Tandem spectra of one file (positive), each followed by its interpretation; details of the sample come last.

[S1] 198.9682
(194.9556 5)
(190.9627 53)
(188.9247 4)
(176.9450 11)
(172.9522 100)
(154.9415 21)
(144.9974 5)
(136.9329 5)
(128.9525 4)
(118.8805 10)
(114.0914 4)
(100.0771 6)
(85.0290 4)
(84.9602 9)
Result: Likely inorganic or metal-containing ion. tR 0.4 min.

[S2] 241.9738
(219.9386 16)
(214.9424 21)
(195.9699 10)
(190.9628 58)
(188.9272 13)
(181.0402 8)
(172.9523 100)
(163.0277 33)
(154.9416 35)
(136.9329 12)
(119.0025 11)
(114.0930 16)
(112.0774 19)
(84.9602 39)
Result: Likely inorganic or metal-containing ion. tR 0.4 min.

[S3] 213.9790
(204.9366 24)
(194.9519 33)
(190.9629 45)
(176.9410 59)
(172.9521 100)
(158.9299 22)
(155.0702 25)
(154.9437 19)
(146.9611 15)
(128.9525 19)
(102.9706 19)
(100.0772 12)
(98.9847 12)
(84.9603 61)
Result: Likely inorganic or metal-containing ion. tR 0.4 min.

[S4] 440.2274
(440.2265 100) <C18H30N7O6+ precursor>
(268.1444 22) <C16H18N3O+>
(232.1097 5) <C12H14N3O2+>
(232.0891 6)
(231.0853 55)
(173.0941 25) <C10H11N3+•>
(116.0723 17)
(90.1080 4)
Result: Likely formula C18H29N7O6 ([M+H]+, ion C18H30N7O6+). This scan alone may not settle the call. tR 0.6 min.
Possible structures for C18H29N7O6 [M+H]+ (probability): N=C(N)NCCCC(NC(=O)C1CCC(=O)N1)C(=O)NCC(=O)N1CCCC1C(=O)O (in silico) (15%); not listed (85%)

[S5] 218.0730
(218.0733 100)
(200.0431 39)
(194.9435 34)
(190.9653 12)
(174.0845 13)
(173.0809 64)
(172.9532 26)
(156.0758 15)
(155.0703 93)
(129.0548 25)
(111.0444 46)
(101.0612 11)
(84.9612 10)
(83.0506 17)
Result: No confident formula. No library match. tR 0.6 min.

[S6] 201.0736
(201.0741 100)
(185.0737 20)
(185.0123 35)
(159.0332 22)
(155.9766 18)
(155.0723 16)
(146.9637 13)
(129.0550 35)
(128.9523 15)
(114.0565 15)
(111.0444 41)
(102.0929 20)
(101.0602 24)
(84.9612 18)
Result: Best ion formula, uncertain: C7H14NaO5+. This spectrum alone may not be enough to confirm it. tR 0.8 min.

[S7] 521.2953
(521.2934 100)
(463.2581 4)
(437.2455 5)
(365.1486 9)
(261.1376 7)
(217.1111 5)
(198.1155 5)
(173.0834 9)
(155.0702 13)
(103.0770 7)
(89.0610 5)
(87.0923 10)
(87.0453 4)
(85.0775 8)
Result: Fragments with one fitting formula: 89.0610 C4H9O2+, 87.0923 C4H11N2+, 87.0453 C4H7O2+, 85.0775 C4H9N2+. Possible markers: 89.0610 (polyethylene glycol unit). No confident formula. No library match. tR 3.4 min.

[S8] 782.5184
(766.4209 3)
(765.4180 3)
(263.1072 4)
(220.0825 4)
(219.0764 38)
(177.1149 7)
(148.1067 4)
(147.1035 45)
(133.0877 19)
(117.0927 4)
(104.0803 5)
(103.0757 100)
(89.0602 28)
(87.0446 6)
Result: Fragments with one fitting formula: 89.0602 C4H9O2+, 87.0446 C4H7O2+. Possible markers: 89.0602 (polyethylene glycol unit). No confident formula. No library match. tR 3.8 min.

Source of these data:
Species: Homo sapiens
Instrument: Q Exactive
Study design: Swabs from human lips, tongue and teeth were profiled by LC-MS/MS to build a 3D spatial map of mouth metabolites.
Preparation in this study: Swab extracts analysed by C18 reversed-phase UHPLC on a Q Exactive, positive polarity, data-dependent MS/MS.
Method: C18 RP-UHPLC, Q Exactive, positive mode
Material: mouth swab
Data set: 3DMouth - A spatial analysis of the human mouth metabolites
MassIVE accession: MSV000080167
